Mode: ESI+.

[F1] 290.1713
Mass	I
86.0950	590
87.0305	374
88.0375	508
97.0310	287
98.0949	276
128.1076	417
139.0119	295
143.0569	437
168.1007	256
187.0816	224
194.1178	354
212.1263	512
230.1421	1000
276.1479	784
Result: No annotation. Retention 0.7 min.

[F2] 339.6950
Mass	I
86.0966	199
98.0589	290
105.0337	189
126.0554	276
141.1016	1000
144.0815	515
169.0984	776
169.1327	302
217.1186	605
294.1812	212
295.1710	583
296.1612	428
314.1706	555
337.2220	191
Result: By mass alone: 126.0554 C6H8NO2+, 86.0966 C5H12N+. Retention 2.7 min.

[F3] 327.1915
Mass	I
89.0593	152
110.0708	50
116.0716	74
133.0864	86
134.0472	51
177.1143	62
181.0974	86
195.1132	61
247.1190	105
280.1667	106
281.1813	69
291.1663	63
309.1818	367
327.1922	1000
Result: Tentative composition C16H27N2O5+. Retention 2.7 min.
Peak formulas, by exact mass: 327.1922 = C16H27N2O5+ precursor; 309.1818 = C16H25N2O4+ loss of H2O; 195.1132 = C10H15N2O2+ loss of C6H12O3; 181.0974 = C9H13N2O2+ loss of C7H14O3; 177.1143 = C11H15NO+•; 134.0472 = C7H6N2O+•; 133.0864 = C6H13O3+ loss of C10H14N2O2; 89.0593 = C4H9O2+

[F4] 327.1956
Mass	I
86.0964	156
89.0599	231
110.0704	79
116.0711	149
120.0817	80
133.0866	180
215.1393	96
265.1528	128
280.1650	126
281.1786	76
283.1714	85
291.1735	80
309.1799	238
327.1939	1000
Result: Mass differences fit 2 H2O to 291.1735. By mass alone: 89.0599 C4H9O2+, 86.0964 C5H12N+. Retention 2.7 min.

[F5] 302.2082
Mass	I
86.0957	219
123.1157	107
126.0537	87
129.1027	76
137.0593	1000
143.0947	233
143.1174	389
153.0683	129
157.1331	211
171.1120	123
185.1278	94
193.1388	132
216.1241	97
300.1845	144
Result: Tentative composition C14H28N3O4+. A better scan would help confirm this. Retention 2.7 min.
Ranked candidates for C14H27N3O4 [M+H]+: Gly-Ile-Leu, CCC(C)C(NC(=O)CN)C(=O)NC(CC(C)C)C(=O)O (0.08); Gly-Leu-Leu, CC(C)CC(NC(=O)C(CC(C)C)NC(=O)CN)C(=O)O (0.08); Gly-Ile-Ile, CCC(C)C(NC(=O)C(NC(=O)CN)C(C)CC)C(=O)O (0.05); Gly-Leu-Ile, CCC(C)C(NC(=O)C(CC(C)C)NC(=O)CN)C(=O)O (0.05); CC(C)CC(N)C(=O)NCC(=O)NC(CC(C)C)C(=O)O (0.04); other (0.70)
Peak formulas, by exact mass: 185.1278 = C9H17N2O2+ loss of C5H11NO2; 171.1120 = C8H15N2O2+ loss of C6H13NO2; 157.1331 = C8H17N2O+ loss of C6H11NO3; 143.1174 = C7H15N2O+ loss of C7H13NO3; 137.0593 = C8H9O2+ loss of C6H19N3O2; 129.1027 = C6H13N2O+ loss of C8H15NO3; 86.0957 = C5H12N+

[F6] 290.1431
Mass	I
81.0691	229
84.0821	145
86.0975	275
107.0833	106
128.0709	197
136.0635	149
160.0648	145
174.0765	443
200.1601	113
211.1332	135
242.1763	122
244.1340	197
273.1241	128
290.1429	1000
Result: By mass alone: 174.0765 C7H12NO4+, 128.0709 C6H10NO2+. Retention 2.9 min.

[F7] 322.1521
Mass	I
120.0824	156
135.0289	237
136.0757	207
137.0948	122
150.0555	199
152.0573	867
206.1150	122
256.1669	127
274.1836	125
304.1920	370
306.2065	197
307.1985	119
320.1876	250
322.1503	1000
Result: By mass alone: 136.0757 C8H10NO+. Retention 3.0 min.

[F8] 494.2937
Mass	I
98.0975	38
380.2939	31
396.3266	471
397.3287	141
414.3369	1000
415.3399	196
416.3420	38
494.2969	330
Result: Likely formula C27H43NO5S ([M+H]+, ion C27H44NO5S+). Retention 3.2 min.
Peak formulas, by exact mass: 494.2969 = C27H44NO5S+ precursor; 414.3369 = C27H44NO2+ loss of SO3; 396.3266 = C27H42NO+ loss of H2O4S

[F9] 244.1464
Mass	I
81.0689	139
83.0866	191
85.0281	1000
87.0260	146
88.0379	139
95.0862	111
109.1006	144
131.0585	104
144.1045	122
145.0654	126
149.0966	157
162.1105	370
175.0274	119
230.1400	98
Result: By mass alone: 149.0966 C10H13O+. Retention 3.2 min.

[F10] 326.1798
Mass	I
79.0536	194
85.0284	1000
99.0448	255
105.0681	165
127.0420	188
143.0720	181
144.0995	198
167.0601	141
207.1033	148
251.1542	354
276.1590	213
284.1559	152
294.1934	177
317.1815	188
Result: By mass alone: 85.0284 C4H5O2+. Retention 3.3 min.

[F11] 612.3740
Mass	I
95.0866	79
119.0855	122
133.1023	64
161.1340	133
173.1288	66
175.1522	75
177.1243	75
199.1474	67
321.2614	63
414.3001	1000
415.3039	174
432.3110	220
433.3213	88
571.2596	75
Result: Likely formula C32H53NO10 ([M+H]+, ion C32H54NO10+). Likely class: Steroids and steroid derivatives. Retention 3.7 min.
Peak formulas, by exact mass: 432.3110 = C26H42NO4+ loss of C6H12O6; 414.3001 = C26H40NO3+ loss of C6H14O7; 199.1474 = C15H19+; 119.0855 = C9H11+

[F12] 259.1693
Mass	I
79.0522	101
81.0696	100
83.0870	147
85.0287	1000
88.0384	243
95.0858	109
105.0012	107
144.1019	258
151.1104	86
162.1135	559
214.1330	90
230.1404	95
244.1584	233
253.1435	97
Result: By mass alone: 95.0858 C7H11+, 85.0287 C4H5O2+, 81.0696 C6H9+. Retention 3.7 min.

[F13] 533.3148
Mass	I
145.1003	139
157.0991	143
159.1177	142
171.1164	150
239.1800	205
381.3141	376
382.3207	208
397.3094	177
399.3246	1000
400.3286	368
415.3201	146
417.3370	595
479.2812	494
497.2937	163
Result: Likely formula C27H48O8S ([M+H]+, ion C27H49O8S+). Much of the strong signal is not assigned to this ion. Retention 3.8 min.

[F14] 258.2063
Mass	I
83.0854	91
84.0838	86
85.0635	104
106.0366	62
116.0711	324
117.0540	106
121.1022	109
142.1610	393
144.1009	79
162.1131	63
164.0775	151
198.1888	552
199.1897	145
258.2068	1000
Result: Composition C14H28NO3+; not identified further. A better scan would help confirm this. Retention 3.8 min.

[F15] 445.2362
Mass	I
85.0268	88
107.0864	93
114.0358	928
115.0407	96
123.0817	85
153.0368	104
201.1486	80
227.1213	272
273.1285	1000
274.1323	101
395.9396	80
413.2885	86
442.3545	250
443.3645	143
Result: Unassigned. Retention 4.3 min.

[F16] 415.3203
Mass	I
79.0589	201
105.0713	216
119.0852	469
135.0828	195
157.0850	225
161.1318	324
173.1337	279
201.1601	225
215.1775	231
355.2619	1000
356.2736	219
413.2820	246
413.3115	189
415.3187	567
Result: Tentative composition C27H43O3+. A better scan would help confirm this. Retention 4.6 min.

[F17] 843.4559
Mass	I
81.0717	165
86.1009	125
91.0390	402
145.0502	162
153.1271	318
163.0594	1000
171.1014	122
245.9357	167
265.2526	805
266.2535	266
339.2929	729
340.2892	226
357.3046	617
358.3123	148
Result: By mass alone: 171.1014 C9H15O3+, 153.1271 C10H17O+, 91.0390 C3H7O3+. Retention 5.0 min.

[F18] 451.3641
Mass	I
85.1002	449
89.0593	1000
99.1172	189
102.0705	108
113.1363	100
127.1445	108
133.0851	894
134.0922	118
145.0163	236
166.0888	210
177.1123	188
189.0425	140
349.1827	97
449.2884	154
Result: Tentative composition C24H51O7+. This ion alone may not settle the call. Retention 5.8 min.
Peak formulas, by exact mass: 99.1172 = C7H15+; 85.1002 = C6H13+

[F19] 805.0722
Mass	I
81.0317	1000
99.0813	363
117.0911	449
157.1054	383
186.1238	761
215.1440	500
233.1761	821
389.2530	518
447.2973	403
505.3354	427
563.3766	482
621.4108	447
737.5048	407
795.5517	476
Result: By mass alone: 117.0911 C6H13O2+. Retention 8.7 min.

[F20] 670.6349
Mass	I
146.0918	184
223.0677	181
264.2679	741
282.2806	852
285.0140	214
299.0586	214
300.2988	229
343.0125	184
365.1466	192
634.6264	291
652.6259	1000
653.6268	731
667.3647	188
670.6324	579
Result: Composition C41H84NO5+; not identified further. Retention 9.5 min.

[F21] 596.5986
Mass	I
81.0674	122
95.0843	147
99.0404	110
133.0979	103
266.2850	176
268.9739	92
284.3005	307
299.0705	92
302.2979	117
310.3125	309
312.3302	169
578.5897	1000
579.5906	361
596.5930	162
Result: Composition C38H78NO3+; not identified further. Retention 9.8 min.

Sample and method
Source: Homo sapiens
Instrument: maXis
Study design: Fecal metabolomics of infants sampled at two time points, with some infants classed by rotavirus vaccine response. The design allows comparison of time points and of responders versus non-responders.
Material: stool
Recent antibiotic use: <1 month
Extract: ethanol extraction
Dataset: CMI - UVA Fecal Metabolomics 10.11.2018
